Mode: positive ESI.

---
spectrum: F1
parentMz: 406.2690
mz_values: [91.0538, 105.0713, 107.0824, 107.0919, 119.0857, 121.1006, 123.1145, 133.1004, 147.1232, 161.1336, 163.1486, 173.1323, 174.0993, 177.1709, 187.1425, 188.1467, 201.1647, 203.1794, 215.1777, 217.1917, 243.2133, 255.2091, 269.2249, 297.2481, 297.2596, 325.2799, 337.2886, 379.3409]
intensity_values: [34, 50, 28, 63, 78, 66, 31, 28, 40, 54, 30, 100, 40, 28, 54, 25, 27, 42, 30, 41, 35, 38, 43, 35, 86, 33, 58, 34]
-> Low-mass fragments fit 173.1323 C13H17+, 163.1486 C12H19+, 119.0857 C9H11+, 91.0538 C7H7+. Often a marker: 91.0538 (benzyl or tropylium); isomers are possible. tR 485 s.

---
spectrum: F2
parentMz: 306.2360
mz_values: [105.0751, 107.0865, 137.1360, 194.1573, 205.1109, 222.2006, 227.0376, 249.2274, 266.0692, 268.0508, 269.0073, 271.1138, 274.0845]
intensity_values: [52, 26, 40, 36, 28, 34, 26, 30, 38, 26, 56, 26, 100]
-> Likely siloxane background ion. This scan alone may not settle the call. Confidence 0.93. tR 488 s.

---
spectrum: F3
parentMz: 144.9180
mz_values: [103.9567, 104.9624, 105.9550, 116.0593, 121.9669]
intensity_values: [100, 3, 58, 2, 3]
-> Likely inorganic or metal-containing ion. Confidence 0.80. tR 485 s.

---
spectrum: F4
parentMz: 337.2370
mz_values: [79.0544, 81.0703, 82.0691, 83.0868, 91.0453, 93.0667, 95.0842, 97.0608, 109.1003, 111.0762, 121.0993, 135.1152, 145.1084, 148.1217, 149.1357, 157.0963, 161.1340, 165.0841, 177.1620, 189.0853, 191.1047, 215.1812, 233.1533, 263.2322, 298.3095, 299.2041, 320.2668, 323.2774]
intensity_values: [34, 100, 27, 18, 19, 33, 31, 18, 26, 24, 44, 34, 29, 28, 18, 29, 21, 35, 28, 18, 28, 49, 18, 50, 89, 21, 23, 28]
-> Tentative composition C20H33O4+. This spectrum alone may not be enough to confirm it. tR 482 s.

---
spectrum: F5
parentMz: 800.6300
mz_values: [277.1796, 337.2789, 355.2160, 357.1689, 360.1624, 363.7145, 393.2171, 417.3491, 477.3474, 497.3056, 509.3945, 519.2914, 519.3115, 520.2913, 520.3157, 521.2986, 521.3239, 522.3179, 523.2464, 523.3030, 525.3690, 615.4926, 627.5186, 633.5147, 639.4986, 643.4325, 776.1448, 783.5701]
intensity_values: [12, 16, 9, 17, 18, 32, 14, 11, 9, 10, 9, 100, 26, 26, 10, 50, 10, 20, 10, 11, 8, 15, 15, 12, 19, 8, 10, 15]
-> Tentative composition C44H87N3O7P+. Another ion of the same compound would help confirm this. tR 482 s.

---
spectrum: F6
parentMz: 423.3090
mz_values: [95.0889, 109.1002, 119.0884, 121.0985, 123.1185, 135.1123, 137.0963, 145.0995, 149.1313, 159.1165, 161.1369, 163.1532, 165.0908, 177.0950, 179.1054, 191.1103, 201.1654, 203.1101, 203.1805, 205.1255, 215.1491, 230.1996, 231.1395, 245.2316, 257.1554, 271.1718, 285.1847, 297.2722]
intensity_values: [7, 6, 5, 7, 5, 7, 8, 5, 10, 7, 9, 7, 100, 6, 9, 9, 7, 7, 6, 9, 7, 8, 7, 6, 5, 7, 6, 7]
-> Low-mass fragments fit 159.1165 C12H15+, 137.0963 C9H13O+. tR 480 s.

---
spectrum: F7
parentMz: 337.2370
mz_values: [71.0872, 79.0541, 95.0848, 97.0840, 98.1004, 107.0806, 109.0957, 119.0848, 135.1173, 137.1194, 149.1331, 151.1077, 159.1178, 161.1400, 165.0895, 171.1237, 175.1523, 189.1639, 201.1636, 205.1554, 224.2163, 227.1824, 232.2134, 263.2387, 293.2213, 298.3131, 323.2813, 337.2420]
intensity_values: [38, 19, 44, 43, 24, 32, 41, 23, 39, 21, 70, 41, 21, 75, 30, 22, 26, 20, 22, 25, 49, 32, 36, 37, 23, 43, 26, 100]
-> Low-mass fragments fit 161.1400 C6H17N4O+, 159.1178 C12H15+, 149.1331 C11H17+, 135.1173 C10H15+, 79.0541 C6H7+. tR 483 s.

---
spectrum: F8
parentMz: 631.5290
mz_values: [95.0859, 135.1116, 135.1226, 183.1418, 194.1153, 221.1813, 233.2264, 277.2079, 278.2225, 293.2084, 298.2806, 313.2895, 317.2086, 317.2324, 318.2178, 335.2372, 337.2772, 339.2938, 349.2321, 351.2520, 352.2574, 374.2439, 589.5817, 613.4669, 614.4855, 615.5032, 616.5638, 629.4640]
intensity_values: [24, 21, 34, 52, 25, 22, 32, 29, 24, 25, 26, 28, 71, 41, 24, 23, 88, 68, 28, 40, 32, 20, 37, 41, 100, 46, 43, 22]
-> Tentative composition C40H71O5+. This scan alone may not settle the call. tR 483 s.

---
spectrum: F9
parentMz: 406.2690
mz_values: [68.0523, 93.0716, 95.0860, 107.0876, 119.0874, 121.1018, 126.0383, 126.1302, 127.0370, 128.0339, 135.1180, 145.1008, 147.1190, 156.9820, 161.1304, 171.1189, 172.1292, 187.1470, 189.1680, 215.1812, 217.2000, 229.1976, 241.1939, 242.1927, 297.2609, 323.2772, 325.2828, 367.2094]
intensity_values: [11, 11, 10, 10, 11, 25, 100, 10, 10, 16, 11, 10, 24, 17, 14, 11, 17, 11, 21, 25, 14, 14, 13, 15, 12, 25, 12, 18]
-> Low-mass fragments fit 145.1008 C11H13+, 128.0339 C5H6NO3+, 121.1018 C9H13+, 95.0860 C7H11+. tR 484 s.

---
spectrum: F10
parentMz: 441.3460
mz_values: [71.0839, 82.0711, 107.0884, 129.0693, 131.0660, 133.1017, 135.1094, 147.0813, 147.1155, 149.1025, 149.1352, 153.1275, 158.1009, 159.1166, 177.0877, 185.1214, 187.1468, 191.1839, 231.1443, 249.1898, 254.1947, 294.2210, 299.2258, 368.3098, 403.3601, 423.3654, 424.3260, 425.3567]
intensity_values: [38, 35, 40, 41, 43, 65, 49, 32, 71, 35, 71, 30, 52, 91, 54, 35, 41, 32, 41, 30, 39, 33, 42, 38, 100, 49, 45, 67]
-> Low-mass fragments fit 159.1166 C12H15+, 133.1017 C10H13+. tR 485 s.

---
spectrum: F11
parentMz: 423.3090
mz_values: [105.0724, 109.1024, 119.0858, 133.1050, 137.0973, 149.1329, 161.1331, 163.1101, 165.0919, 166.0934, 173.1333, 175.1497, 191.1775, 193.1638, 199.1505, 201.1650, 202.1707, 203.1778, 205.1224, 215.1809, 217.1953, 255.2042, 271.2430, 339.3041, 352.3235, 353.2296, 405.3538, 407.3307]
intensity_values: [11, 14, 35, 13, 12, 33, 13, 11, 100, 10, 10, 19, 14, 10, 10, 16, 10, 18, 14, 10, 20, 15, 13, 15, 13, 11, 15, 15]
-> Low-mass fragments fit 173.1333 C13H17+, 165.0919 C10H13O2+, 161.1331 C12H17+, 149.1329 C11H17+, 119.0858 C9H11+. tR 483 s.

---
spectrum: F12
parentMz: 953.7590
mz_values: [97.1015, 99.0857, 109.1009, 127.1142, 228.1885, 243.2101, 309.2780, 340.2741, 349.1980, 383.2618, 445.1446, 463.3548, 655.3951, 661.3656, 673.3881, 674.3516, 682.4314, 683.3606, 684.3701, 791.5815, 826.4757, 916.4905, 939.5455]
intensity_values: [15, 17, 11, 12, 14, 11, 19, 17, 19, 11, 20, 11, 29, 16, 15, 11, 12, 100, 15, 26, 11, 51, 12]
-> Low-mass fragments fit 109.1009 C8H13+, 97.1015 C7H13+. tR 486 s.

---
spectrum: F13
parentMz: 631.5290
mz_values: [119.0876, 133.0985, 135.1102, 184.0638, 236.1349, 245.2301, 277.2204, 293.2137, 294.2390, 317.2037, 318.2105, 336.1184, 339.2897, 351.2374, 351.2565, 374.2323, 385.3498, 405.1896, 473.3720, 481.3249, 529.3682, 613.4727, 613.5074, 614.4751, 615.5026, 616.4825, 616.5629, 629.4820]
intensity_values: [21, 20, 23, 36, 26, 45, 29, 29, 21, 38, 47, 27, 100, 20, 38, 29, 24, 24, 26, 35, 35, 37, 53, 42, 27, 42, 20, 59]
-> Tentative composition C40H71O5+. This scan alone may not settle the call. tR 482 s.

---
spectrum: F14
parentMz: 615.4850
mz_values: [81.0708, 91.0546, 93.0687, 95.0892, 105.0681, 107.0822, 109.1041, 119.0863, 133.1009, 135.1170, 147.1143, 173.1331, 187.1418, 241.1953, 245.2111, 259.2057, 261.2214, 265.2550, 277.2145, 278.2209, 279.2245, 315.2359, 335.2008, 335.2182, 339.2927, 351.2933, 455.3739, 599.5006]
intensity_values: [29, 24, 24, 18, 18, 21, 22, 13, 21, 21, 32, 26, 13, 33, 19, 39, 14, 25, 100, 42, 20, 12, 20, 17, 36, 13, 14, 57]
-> Low-mass fragments fit 173.1331 C13H17+, 135.1170 C10H15+, 133.1009 C10H13+, 119.0863 C9H11+, 91.0546 C7H7+. Often a marker: 91.0546 (benzyl or tropylium); isomers are possible. tR 492 s.

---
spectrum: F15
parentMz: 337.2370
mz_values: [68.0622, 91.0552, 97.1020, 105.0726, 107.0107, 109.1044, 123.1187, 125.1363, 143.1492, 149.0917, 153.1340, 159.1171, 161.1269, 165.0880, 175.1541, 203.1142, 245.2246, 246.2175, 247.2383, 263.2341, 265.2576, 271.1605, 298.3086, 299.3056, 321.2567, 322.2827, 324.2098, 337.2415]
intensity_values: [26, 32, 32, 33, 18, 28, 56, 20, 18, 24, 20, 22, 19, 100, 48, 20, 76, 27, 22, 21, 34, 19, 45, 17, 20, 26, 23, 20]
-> Low-mass fragments fit 159.1171 C12H15+, 97.1020 C7H13+. tR 481 s.

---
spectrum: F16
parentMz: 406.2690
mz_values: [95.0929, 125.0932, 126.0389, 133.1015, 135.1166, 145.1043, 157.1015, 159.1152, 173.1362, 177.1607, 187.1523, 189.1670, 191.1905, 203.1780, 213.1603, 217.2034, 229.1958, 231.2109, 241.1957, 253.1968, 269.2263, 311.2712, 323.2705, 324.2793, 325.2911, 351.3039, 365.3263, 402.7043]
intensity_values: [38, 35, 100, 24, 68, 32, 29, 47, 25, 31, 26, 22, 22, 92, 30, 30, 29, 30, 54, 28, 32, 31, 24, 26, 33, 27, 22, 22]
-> Low-mass fragments fit 157.1015 C12H13+, 135.1166 C10H15+, 133.1015 C10H13+. tR 485 s.

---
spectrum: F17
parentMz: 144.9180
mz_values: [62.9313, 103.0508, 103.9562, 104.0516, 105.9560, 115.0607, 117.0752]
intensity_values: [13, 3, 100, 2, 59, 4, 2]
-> Likely inorganic or metal-containing ion. Confidence 0.80. tR 486 s.

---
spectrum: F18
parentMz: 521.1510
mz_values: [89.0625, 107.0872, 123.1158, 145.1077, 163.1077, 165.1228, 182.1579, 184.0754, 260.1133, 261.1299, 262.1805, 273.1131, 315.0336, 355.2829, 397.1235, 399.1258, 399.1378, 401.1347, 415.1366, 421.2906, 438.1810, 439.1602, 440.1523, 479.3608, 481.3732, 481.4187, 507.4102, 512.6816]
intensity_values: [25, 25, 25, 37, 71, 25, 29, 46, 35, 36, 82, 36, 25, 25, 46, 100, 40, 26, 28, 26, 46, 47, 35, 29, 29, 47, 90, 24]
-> Low-mass fragments fit 163.1077 C6H15N2O3+. tR 483 s.

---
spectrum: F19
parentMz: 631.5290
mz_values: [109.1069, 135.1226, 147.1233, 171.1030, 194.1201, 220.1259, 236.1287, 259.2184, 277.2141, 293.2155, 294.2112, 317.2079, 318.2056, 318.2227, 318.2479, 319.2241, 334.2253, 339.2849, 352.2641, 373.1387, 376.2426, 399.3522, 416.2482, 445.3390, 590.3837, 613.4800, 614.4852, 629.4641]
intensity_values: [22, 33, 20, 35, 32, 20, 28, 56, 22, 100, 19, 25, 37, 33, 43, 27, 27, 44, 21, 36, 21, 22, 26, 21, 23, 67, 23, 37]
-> Tentative composition C40H71O5+. This scan alone may not settle the call. tR 480 s.

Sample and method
Organism: Lecanicillium psalliotae
Mass spectrometer: Xevo TQ MS
Study design: Pure cultures of the hyperparasitic fungus Lecanicillium psalliotae were grown on different solid substrates (oats, brown rice, white rice, coffee) to compare their metabolite profiles. Runs include blanks and a pooled QC.
Medium: brown rice
Strain: H35
Data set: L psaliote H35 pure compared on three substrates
